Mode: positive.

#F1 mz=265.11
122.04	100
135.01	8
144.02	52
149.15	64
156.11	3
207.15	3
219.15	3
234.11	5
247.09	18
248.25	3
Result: Tentatively Thiamine, Cc1ncc(C[n+]2csc(CCO)c2C)c(N)n1 (C12H17N4OS, [M]+). This spectrum alone may not be enough to confirm it. (p = 0.52). RT 8.9 min. Energy setting: 35.
Ranked candidates for C12H17N4OS [M]+: Thiamine, Cc1ncc(C[n+]2csc(CCO)c2C)c(N)n1, p=52%; something else, p=48%

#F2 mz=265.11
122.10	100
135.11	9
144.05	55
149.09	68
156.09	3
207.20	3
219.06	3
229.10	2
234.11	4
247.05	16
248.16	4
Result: Ion formula probably C12H17N4OS+. This spectrum alone may not be enough to confirm it. (p = 0.71). RT 9.0 min. Energy setting: 35.

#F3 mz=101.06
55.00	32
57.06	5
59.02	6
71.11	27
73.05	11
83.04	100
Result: Ion formula probably C5H9O2+. This scan alone may not settle the call. RT 9.1 min. Energy setting: 35.

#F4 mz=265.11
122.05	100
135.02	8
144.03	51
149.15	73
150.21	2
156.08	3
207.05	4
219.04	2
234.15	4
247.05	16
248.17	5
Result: Ion formula probably C12H17N4OS+. This spectrum alone may not be enough to confirm it. RT 9.0 min. Energy setting: 35.

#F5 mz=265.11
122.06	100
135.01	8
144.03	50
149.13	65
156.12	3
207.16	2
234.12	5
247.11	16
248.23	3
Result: Tentatively Thiamine, Cc1ncc(C[n+]2csc(CCO)c2C)c(N)n1 (C12H17N4OS, [M]+). This spectrum alone may not be enough to confirm it. (p = 0.52). RT 8.9 min. Energy setting: 35.
Ranked candidates for C12H17N4OS [M]+: Thiamine, Cc1ncc(C[n+]2csc(CCO)c2C)c(N)n1, p=52%; something else, p=48%

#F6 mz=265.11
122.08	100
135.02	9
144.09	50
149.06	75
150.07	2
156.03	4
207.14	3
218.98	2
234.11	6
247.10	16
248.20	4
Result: Ion formula probably C12H17N4OS+. This spectrum alone may not be enough to confirm it. RT 9.1 min. Energy setting: 35.

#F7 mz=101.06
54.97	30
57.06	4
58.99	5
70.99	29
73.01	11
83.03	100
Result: Ion formula probably C5H9O2+. This scan alone may not settle the call. RT 9.0 min. Energy setting: 35.

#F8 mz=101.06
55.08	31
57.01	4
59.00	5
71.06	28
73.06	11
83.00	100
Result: Ion formula probably C5H9O2+. This scan alone may not settle the call. RT 9.1 min. Energy setting: 35.

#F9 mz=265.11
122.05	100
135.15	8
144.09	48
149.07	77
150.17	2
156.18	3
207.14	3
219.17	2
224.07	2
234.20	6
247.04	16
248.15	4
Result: Ion formula probably C12H17N4OS+. This spectrum alone may not be enough to confirm it. RT 9.2 min. Energy setting: 35.

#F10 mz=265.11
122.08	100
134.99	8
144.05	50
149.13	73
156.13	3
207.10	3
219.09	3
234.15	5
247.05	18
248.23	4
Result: Tentatively Thiamine, Cc1ncc(C[n+]2csc(CCO)c2C)c(N)n1 (C12H17N4OS, [M]+). This spectrum alone may not be enough to confirm it. (p = 0.51). RT 9.0 min. Energy setting: 35.
Ranked candidates for C12H17N4OS [M]+: Thiamine, Cc1ncc(C[n+]2csc(CCO)c2C)c(N)n1, p=51%; something else, p=49%

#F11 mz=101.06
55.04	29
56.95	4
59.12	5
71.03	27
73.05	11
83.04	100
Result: Ion formula probably C5H9O2+. This scan alone may not settle the call. RT 8.9 min. Energy setting: 35.

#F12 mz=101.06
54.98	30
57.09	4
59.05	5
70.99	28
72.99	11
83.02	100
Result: Ion formula probably C5H9O2+. This scan alone may not settle the call. RT 9.0 min. Energy setting: 35.

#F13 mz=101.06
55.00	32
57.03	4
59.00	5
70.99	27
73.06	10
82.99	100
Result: Ion formula probably C5H9O2+. This scan alone may not settle the call. RT 8.9 min. Energy setting: 35.

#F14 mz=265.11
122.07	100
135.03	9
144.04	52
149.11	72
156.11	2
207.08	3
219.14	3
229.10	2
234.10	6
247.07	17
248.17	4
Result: Ion formula probably C12H17N4OS+. This spectrum alone may not be enough to confirm it. RT 9.2 min. Energy setting: 35.

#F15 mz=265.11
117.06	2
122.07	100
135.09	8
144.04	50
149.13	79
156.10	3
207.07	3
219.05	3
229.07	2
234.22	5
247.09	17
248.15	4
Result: Ion formula probably C12H17N4OS+. This spectrum alone may not be enough to confirm it. RT 9.1 min. Energy setting: 35.

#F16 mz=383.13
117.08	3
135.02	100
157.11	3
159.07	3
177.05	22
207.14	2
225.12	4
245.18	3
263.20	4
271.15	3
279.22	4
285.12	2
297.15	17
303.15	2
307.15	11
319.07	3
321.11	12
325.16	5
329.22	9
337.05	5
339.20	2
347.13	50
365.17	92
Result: Ion formula probably C18H23O9+. This spectrum alone may not be enough to confirm it. RT 8.9 min. Energy setting: 35.

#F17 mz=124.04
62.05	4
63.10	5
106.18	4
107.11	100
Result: Ion formula probably C6H6NO2+. This spectrum alone may not be enough to confirm it. RT 9.2 min. Energy setting: 35.

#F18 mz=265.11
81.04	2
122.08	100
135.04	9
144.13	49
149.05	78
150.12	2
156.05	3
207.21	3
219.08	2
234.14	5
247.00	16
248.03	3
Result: Ion formula probably C12H17N4OS+. This spectrum alone may not be enough to confirm it. RT 9.1 min. Energy setting: 35.

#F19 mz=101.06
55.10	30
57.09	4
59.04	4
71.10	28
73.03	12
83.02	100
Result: Ion formula probably C5H9O2+. This scan alone may not settle the call. RT 9.0 min. Energy setting: 35.

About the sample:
Listed for the study as a whole: Physcomitrium patens, blank sample
Acquired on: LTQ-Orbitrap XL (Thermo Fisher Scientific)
Run details: tissue: gametophore; strain: Gransden; organism: Physcomitrium patens
Study: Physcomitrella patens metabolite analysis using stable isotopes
